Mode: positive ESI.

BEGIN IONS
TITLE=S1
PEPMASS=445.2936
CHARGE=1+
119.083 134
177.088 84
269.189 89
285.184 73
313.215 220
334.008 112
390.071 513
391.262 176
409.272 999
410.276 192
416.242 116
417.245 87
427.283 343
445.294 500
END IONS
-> The ion is C27H41O5+. This scan alone may not settle the call. Retention time: 350 s.
Peaks: 269.189 = C19H25O+ | 285.184 = C19H25O2+ | 313.215 = C21H29O2+ | 391.262 = C27H35O2+ (loss of 3 H2O) | 409.272 = C27H37O3+ (loss of 2 H2O) | 427.283 = C27H39O4+ (loss of H2O) | 445.294 = C27H41O5+ (precursor)
Ranked candidates for C27H40O5 [M+H]+: CC1CCC2(OC1)OC1CC3C4CCC5CCCCC5(C)C4=CC(=O)C3(C)C1C2C(O)O (0.06) | Kammogenin, CC1CCC2(OC1)OC1CC3C4CC=C5CC(O)C(O)CC5(C)C4CC(=O)C3(C)C1C2C (0.05) | CC1=C(CCC(C)(O)CO)OC2CC3C4CCC5CC(=O)CCC5(C)C4CC(=O)C3(C)C12 (0.03) | something else (0.86)

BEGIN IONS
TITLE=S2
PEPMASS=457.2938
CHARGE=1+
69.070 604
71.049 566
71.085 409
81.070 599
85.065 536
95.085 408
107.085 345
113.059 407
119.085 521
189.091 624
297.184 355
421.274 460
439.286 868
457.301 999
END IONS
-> Mass differences fit 2 H2O to 421.274. Fragments with one fitting formula: 119.085 C9H11+, 113.059 C6H9O2+, 107.085 C8H11+, 95.085 C7H11+, 85.065 C5H9O+, 81.070 C6H9+, 71.085 C5H11+, 71.049 C4H7O+, 69.070 C5H9+. Formula: undetermined. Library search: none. Retention time: 350 s.

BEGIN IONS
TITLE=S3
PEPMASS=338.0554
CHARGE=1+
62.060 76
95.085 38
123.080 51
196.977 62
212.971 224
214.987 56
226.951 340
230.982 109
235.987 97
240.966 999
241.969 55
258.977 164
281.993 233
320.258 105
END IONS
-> Likely inorganic or metal-containing ion. Retention time: 354 s.

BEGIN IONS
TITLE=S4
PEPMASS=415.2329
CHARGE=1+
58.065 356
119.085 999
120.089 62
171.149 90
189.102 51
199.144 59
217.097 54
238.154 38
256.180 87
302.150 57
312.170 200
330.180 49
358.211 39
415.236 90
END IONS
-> Tentatively Tentoxin, CC(C)CC1NC(=O)C(C)N(C)C(=O)CNC(=O)C(=Cc2ccccc2)N(C)C1=O or a related isomer (C22H30N4O4, [M+H]+). Retention time: 357 s.
Peaks: 58.065 = C3H8N+ | 119.085 = C9H11+ | 171.149 = C9H19N2O+ | 189.102 = C11H13N2O+ | 199.144 = C10H19N2O2+ | 217.097 = C12H13N2O2+ | 256.180 = C16H22N3+ | 302.150 = C16H20N3O3+ | 312.170 = C18H22N3O2+ | 330.180 = C18H24N3O3+ (loss of C4H7NO) | 415.236 = C22H31N4O4+ (precursor)
Ranked candidates for C22H30N4O4 [M+H]+: Tentoxin, CC(C)CC1NC(=O)C(C)N(C)C(=O)CNC(=O)C(=Cc2ccccc2)N(C)C1=O (0.65) | CCCCC1NC(=O)C(C)N(C)C(=O)CNC(=O)C(=Cc2ccccc2)N(C)C1=O (0.06) | CC(C)CC1NC(=O)C(=Cc2ccccc2)N(C)C(=O)CNC(=O)C(C)N(C)C1=O (0.05) | something else (0.24)

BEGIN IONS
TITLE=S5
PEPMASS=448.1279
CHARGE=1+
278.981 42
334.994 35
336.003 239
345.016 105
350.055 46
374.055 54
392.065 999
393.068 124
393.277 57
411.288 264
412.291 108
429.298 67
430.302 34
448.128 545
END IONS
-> Likely metal adduct ion. Retention time: 358 s.

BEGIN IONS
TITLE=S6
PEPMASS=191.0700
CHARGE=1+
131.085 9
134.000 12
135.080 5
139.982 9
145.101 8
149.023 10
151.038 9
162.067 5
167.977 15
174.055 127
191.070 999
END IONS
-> The ion is C11H11O3+. This scan alone may not settle the call. Retention time: 359 s.

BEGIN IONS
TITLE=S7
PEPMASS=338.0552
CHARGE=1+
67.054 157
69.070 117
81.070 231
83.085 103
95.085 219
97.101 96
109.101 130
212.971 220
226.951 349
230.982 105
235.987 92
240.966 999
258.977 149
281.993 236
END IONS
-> Likely inorganic or metal-containing ion. This scan alone may not settle the call. Retention time: 365 s.

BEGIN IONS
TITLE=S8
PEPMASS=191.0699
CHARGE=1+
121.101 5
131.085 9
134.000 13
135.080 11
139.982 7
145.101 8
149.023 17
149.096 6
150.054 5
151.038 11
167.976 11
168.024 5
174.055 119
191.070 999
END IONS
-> Reads as calcium adduct ion (CaC5H15N2O3+). Retention time: 370 s.

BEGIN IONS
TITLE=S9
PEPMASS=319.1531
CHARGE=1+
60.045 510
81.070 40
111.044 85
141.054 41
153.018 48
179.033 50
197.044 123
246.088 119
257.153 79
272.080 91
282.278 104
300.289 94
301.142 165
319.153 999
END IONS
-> Tentative composition C18H23O5+. Retention time: 371 s.

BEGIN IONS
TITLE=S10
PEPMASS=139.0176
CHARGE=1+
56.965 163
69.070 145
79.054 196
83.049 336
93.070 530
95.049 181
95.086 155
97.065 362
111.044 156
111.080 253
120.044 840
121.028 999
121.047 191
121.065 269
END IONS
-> Reads as calcium adduct ion (CaC4H7N2O+). This scan alone may not settle the call. Retention time: 373 s.

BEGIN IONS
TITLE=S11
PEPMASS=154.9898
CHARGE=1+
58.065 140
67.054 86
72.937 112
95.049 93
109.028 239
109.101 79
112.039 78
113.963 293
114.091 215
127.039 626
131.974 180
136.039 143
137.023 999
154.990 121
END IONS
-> Reads as iron adduct ion (FeC4H7N2O+). This scan alone may not settle the call. Retention time: 374 s.

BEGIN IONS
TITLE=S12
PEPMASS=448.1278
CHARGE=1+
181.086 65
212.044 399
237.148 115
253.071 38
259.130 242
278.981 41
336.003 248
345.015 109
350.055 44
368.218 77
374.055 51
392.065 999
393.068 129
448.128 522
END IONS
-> Mass differences fit C4H8 to 392.065. Formula candidates: C18H28NO8P2+, score 0.59. Assuming C18H28NO8P2+: peaks explained: 392.065 C14H20NO8P2+, 374.055 C14H18NO7P2+, 350.055 C12H18NO7P2+, 336.003 C10H12NO8P2+, 278.981 C8H9O7P2+, 237.148 C14H21O3+, 181.086 C10H13O3+. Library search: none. Retention time: 380 s.

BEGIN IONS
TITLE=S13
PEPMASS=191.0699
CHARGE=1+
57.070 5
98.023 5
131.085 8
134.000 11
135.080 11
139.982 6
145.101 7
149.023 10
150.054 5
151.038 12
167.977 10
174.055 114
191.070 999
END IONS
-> Reads as calcium adduct ion (CaC5H15N2O3+). Retention time: 380 s.

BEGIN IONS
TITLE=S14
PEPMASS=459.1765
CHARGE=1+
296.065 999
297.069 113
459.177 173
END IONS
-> Ion C26H28NaO6+, likely [M+Na]+ of C26H28O6; structure open. Retention time: 380 s.
Peaks: 296.065 = C15H13NaO5+• | 459.177 = C26H28NaO6+ (precursor)

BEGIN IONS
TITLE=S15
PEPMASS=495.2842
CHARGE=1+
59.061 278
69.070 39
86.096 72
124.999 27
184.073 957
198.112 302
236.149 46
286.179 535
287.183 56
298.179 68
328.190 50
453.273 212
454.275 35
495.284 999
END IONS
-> Mass differences fit C2H2O to 453.273. Formula candidates: C29H39N2O5+, score 0.66. Assuming C29H39N2O5+: assigned ions: 453.273 C27H37N2O4+, 328.190 C20H26NO3+, 298.179 C19H24NO2+, 286.179 C18H24NO2+, 236.149 C10H22NO5+, 198.112 C10H16NO3+, 86.096 C5H12N+, 69.070 C5H9+, 59.061 C2H7N2+. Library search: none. Retention time: 382 s.

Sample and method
Sample origin: Alternaria
Acquired on: Q Exactive
Study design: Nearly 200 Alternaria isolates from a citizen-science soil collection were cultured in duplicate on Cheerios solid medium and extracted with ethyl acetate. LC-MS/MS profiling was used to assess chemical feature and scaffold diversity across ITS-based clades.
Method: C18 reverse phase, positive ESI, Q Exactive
Time: 3 weeks
Material: fungal culture extract
Extract: ethyl acetate
Project: Chemical and Genetic Fungal Diversity
